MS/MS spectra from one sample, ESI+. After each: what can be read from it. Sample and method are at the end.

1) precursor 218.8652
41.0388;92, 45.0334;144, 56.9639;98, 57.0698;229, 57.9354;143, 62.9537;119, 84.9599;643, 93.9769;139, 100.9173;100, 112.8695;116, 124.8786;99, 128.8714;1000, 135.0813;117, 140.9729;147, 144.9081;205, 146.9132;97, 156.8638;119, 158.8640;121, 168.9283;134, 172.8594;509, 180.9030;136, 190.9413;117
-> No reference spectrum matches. No confident formula. Neutral losses: CH2O2 to 172.8594.

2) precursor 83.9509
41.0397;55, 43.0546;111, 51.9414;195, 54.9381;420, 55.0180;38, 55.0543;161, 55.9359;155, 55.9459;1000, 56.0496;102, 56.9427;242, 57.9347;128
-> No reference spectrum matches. No confident formula.

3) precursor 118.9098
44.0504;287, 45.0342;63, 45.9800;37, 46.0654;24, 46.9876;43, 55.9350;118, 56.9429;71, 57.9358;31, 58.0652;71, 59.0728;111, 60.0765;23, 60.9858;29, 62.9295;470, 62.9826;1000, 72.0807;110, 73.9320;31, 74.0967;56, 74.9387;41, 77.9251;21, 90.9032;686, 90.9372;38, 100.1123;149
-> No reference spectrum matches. No confident formula.

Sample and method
Sample origin: Homo sapiens
MS platform: 6545 Q-TOF LC/MS
Title: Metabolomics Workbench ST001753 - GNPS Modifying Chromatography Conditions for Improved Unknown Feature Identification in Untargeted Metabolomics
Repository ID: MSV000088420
